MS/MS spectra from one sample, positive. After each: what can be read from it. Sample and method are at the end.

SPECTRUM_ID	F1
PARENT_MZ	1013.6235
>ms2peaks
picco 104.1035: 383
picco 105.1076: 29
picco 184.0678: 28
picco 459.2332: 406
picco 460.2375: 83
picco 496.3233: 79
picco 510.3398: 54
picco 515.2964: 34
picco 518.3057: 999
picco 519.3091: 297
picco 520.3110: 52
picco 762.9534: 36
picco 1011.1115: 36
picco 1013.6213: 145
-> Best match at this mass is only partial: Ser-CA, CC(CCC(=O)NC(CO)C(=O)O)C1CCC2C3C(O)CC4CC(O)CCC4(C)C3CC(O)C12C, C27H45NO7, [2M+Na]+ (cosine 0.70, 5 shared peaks). Retention time: 355 s.

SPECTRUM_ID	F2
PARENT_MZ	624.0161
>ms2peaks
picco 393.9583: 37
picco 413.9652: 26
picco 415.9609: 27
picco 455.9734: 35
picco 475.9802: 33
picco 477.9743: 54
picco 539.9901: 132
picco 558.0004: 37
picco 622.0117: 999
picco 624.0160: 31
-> Likely inorganic or metal-containing ion. (p = 0.80). Retention time: 489 s.

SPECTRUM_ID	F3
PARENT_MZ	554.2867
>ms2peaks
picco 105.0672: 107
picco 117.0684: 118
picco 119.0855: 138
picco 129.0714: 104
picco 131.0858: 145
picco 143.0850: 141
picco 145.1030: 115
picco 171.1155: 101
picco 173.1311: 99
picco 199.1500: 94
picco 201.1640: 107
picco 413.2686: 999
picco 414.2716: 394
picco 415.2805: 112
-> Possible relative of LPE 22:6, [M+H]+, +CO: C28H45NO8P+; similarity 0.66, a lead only. Losses from the precursor: C2H8NO4P to 413.2686. Fragments with one fitting formula: 143.0850 C11H11+, 131.0858 C10H11+, 119.0855 C9H11+. Retention time: 363 s.

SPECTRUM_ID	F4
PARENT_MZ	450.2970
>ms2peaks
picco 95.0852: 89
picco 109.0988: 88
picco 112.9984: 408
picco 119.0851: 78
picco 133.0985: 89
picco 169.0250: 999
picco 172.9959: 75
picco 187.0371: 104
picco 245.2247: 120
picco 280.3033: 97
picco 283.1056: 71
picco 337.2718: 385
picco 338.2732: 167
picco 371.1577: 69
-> Ion formula probably C22H45NO6P+. This ion alone may not settle the call. (p = 0.63). Retention time: 377 s.
Peak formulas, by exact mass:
  337.2718 C21H37O3+
  245.2247 C18H29+
  187.0371 C4H12O6P+
  169.0250 C4H10O5P+
  119.0851 C9H11+
  95.0852 C7H11+

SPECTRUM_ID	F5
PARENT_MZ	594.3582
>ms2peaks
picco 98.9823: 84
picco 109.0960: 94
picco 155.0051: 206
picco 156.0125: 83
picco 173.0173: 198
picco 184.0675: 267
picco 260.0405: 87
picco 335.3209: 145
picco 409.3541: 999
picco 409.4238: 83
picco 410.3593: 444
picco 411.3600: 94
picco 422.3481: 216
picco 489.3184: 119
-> Not annotated. Retention time: 489 s.

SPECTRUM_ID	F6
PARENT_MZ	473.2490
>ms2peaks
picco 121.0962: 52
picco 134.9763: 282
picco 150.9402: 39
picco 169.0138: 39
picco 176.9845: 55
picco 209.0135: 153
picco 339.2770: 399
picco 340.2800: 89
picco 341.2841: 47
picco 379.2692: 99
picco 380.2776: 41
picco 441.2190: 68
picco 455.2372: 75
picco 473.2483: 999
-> Ion formula probably C25H38NaO7+. The call may need more than this one scan. Retention time: 412 s.

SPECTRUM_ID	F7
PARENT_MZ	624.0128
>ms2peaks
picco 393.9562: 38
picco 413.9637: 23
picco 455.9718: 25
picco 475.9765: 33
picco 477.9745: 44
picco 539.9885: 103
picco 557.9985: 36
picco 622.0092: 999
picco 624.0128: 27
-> Likely inorganic or metal-containing ion. (p = 0.80). Retention time: 483 s.

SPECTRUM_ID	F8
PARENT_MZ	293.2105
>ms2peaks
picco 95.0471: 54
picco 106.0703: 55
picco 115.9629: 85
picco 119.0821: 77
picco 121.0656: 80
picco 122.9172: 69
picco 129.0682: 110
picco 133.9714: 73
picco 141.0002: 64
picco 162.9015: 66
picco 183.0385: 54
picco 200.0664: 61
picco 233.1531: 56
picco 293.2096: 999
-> Ion formula probably C18H29O3+. Retention time: 340 s.

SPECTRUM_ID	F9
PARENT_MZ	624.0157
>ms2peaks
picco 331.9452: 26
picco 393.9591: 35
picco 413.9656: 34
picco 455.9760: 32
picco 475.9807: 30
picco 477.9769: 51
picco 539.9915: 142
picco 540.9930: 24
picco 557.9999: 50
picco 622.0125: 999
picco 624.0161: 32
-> Likely inorganic or metal-containing ion. (p = 0.80). Retention time: 494 s.

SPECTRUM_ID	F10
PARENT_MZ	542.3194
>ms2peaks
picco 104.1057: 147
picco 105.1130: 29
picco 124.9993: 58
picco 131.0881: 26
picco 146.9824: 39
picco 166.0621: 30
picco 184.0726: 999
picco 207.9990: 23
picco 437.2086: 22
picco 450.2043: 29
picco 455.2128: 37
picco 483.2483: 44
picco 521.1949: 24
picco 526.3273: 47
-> Likely the lipid LPC 20:5 (C28H48NO7P, [M+H]+). (p = 0.78). Retention time: 342 s.
Peak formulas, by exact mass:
  483.2483 C25H40O7P+ (loss of C3H9N)
  124.9993 C2H6O4P+
  104.1057 C5H14NO+

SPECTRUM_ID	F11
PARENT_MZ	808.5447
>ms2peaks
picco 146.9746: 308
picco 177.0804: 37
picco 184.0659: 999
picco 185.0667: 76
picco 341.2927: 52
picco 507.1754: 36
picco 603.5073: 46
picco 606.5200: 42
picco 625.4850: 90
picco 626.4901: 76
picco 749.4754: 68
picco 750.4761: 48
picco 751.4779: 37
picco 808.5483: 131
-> Ion formula probably C43H80NNaO9P+. Retention time: 425 s.

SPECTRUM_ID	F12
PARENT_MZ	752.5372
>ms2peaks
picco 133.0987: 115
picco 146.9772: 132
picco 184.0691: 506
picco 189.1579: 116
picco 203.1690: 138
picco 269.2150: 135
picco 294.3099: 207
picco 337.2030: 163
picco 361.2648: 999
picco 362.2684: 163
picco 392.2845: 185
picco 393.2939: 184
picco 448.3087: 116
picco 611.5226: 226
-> Not annotated. Retention time: 473 s.

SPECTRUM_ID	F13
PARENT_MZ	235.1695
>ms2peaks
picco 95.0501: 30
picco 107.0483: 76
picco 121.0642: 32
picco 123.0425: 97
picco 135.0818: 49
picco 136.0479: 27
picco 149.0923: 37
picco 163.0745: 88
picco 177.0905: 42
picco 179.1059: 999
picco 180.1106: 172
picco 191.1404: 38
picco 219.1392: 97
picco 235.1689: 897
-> Likely formula C15H22O2 ([M+H]+, ion C15H23O2+). This scan alone may not settle the call. (p = 0.87). Retention time: 365 s.
Peak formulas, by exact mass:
  235.1689 C15H23O2+ (precursor)
  179.1059 C11H15O2+ (loss of C4H8)
  177.0905 C11H13O2+ (loss of C4H10)
  163.0745 C10H11O2+ (loss of C5H12)
  107.0483 C7H7O+

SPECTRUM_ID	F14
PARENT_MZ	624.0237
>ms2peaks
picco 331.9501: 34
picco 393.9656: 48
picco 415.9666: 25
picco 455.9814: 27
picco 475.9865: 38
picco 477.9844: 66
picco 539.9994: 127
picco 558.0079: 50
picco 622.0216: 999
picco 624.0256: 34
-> Likely inorganic or metal-containing ion. (p = 0.80). Retention time: 529 s.

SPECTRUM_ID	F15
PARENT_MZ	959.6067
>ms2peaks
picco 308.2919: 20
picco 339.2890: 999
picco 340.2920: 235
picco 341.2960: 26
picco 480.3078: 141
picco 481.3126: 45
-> Ion formula probably C46H93N2O14P2+. Class: Glycerophospholipids. (p = 0.84). Retention time: 359 s.
Peak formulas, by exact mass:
  339.2890 C21H39O3+

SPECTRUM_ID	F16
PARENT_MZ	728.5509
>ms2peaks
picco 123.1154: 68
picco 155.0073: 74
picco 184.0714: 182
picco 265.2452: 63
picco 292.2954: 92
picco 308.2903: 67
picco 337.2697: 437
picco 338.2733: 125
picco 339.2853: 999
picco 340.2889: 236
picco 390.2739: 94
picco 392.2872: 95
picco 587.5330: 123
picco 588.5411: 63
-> Losses from the precursor: C2H8NO4P to 587.5330. Retention time: 554 s.

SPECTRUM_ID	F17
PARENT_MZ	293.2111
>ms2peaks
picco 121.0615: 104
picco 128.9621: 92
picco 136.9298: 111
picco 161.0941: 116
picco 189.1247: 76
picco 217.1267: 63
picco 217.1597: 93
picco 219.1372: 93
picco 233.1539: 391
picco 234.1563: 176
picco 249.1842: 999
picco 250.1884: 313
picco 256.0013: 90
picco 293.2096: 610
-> Ion formula probably C18H29O3+. (p = 0.75). Retention time: 345 s.
Peak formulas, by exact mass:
  293.2096 C18H29O3+ (precursor)
  249.1842 C16H25O2+ (loss of C2H4O)
  233.1539 C15H21O2+ (loss of C3H8O)
  219.1372 C14H19O2+ (loss of C4H10O)

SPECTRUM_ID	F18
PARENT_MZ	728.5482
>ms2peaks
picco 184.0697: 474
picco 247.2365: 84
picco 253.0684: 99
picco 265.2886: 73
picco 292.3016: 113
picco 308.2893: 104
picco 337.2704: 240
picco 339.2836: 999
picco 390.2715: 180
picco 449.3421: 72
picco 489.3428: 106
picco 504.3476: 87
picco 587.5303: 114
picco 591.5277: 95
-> Losses from the precursor: C2H8NO4P to 587.5303. Retention time: 454 s.

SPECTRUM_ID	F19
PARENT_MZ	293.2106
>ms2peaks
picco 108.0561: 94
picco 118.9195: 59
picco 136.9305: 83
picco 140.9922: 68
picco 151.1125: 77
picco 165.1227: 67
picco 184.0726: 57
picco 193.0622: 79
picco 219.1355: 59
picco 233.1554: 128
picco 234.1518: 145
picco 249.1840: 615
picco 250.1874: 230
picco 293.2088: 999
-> Ion formula probably C18H29O3+. Retention time: 343 s.

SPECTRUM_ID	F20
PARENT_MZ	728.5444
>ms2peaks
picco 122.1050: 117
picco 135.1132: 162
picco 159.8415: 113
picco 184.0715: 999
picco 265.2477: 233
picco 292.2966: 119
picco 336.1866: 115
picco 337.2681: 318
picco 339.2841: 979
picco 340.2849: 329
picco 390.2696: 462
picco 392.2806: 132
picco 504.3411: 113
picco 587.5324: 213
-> Unknown. Retention time: 443 s.

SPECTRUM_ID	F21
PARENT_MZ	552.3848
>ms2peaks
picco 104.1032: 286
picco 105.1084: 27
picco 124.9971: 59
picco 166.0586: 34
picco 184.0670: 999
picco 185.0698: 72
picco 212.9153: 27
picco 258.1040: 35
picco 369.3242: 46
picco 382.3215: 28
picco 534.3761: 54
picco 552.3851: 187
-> Ion formula probably C31H54NO7+. The call may need more than this one scan. Some main peaks are unassigned, so the spectrum may be mixed. Retention time: 463 s.

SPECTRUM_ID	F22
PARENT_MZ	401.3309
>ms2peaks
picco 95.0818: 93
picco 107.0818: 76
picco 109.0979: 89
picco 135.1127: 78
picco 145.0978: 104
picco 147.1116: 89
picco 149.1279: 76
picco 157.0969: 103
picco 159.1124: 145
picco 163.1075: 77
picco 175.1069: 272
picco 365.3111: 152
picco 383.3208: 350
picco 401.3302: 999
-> Losses from the precursor: H2O to 383.3208, 2 H2O to 365.3111. Fragments with one fitting formula: 149.1279 C6H17N2O2+, 147.1116 C6H15N2O2+. Retention time: 575 s.

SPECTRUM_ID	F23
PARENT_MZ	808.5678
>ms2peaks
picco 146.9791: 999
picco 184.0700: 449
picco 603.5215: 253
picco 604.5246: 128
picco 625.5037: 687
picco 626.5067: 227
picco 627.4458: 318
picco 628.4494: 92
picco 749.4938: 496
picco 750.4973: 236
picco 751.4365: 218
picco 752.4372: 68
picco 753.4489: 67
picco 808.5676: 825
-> Ion formula probably C42H83NO11P+. This scan alone may not settle the call. (p = 0.68). Retention time: 563 s.
Candidates, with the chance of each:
  CCCCCCCCCCCCCCCC(=O)OCC(COP(=O)([O-])OCC[N+](C)(C)C)OC(=O)CCCCCCCC1OOC(CCCCCCCC)O1 as [M+H]+ (0.28)
  CCCCCCCCCCCCCCCC(=O)OCC(COP(=O)(O)OCC[N+](C)(C)C)OC(=O)CCCCCCCC1OOOC1CCCCCCCC as [M]+ (0.03)
  something else (0.69)
Peak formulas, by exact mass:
  808.5676 C42H83NO11P+ (precursor)
  749.4938 C39H74O11P+ (loss of C3H9N)
  625.5037 C37H69O7+
  146.9791 C3HNO6+•

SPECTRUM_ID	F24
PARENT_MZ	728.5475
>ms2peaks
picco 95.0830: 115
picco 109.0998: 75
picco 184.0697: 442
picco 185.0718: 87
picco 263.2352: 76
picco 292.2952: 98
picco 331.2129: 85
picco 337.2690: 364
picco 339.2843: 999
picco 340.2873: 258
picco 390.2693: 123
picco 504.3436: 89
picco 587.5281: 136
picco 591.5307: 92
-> Losses from the precursor: C2H8NO4P to 587.5281. Retention time: 486 s.

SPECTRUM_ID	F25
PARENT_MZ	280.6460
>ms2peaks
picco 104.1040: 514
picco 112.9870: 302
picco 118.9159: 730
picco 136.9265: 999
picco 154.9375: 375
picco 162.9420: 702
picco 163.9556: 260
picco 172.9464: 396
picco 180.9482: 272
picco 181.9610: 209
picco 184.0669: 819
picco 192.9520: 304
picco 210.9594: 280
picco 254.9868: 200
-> Likely inorganic or metal-containing ion. (p = 0.80). Retention time: 373 s.

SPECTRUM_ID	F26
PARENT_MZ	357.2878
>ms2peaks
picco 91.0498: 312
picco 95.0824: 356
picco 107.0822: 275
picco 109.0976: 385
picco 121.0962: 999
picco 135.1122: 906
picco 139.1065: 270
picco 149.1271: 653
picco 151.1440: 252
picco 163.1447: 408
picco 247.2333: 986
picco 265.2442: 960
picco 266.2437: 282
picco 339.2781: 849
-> Losses from the precursor: H2O to 339.2781. Fragments with one fitting formula: 149.1271 C6H17N2O2+, 135.1122 C5H15N2O2+, 121.0962 C4H13N2O2+. Retention time: 500 s.

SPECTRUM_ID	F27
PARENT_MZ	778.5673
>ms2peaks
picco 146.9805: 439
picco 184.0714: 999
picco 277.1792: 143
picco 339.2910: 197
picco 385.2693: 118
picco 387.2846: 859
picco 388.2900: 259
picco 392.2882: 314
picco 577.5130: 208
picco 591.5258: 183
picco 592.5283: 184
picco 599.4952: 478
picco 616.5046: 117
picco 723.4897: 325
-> No annotation. Retention time: 535 s.

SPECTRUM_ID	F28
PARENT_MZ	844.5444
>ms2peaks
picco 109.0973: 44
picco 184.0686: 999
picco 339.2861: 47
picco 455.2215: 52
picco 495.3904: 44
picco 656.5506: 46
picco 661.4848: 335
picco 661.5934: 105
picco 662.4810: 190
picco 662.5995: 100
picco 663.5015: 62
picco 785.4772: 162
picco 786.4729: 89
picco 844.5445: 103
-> Ion formula probably C48H79NO9P+. Some main peaks are unassigned, so the spectrum may be mixed. Retention time: 504 s.

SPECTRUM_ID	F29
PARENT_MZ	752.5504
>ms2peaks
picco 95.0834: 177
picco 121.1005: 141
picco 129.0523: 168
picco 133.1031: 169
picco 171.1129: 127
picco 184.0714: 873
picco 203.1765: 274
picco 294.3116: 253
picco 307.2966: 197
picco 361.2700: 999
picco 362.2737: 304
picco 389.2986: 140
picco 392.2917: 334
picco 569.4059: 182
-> Fragments with one fitting formula: 121.1005 C9H13+. Retention time: 535 s.

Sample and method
Organism or sample type: Homo sapiens
MS platform: maXis
Material: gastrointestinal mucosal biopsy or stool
Method: organic extract, maXis
Dataset: Human dataset
Repository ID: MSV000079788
